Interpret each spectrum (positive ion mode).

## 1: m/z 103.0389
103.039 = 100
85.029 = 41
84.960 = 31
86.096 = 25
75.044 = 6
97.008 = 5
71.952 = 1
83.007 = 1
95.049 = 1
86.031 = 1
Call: Mass differences fit H2O to 85.029, CO to 75.044. Small ions: 85.029 C4H5O2+, 75.044 C3H7O2+. No confident formula. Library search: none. Retention time: 1.5 min.

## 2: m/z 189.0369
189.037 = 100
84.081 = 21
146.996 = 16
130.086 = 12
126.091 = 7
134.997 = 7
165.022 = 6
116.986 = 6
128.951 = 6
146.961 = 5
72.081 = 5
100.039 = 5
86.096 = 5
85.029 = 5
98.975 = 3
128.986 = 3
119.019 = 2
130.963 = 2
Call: No confident formula. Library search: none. Retention time: 1.6 min.

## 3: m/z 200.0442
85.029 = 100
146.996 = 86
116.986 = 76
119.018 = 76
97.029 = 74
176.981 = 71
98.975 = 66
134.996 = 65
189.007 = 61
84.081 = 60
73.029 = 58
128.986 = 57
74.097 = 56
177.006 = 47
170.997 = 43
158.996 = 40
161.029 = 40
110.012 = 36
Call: Probably not a sample metabolite as such: calcium adduct ion, CaC4H13N2O3Na+. Confidence 0.63. Retention time: 1.6 min.

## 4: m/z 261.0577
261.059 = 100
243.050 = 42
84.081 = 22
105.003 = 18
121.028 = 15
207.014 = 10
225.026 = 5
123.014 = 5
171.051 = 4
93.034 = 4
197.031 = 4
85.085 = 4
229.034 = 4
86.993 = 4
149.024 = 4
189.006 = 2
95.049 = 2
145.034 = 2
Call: Small ions: 93.034 C6H5O+. No confident formula. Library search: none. Retention time: 1.6 min.

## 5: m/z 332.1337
108.081 = 100 C7H10N+
152.071 = 73 C8H10NO2+
332.134 = 59 C14H22NO8+ precursor
314.123 = 47 C14H20NO7+ (loss of H2O)
136.076 = 17 C8H10NO+
124.076 = 11 C7H10NO+
170.081 = 9 C8H12NO3+
134.060 = 8 C8H8NO+
85.028 = 6 C4H5O2+
106.065 = 3
123.068 = 3
97.028 = 2
Call: [M+H]+ of C14H21NO8; a weak lead is Pyridoxine + O-Hex, Cc1ncc(COC2OC(CO)C(O)C(O)C2O)c(CO)c1O or something close to it. Class: Pyridines and derivatives. Confidence 0.68. Retention time: 1.7 min.
Possible structures for C14H21NO8 [M+H]+ (probability): Pyridoxine + O-Hex, Cc1ncc(COC2OC(CO)C(O)C(O)C2O)c(CO)c1O (0.24); Cc1ncc(COCC2OC(O)C(O)C(O)C2O)c(CO)c1O (0.06); Cc1ncc(COC2(CO)OC(CO)C(O)C2O)c(CO)c1O (0.04); something else (0.66)

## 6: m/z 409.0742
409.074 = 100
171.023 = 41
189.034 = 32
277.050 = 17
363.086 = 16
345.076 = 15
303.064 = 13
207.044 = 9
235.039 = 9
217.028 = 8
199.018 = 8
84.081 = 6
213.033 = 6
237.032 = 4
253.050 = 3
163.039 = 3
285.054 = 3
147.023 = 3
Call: Reads as metal adduct ion. Confidence 0.53. Retention time: 1.7 min.

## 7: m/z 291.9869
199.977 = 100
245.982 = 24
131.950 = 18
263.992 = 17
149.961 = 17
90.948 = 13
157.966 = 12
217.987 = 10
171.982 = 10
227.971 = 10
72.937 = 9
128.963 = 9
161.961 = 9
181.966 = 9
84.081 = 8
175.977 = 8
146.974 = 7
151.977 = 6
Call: Reads as inorganic or metal-containing ion. Confidence 0.80. Retention time: 1.8 min.

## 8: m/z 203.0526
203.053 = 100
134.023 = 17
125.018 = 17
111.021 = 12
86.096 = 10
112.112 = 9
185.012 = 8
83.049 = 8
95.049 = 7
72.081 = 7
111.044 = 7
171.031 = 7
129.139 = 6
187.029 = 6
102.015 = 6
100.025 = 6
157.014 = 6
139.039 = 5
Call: Small ions: 157.014 C6H5O5+. No confident formula. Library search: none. Retention time: 1.8 min.

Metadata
Organism: Solanum lycopersicum
Mass spectrometer: Q Exactive
Preparation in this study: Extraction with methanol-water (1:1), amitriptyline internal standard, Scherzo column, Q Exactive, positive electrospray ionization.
Time: 3 days post planting
Material: Seedling
Extract: methanol-water (1:1)
Method: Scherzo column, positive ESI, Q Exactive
Study: Tomato Endophyte Positive Mode
Repository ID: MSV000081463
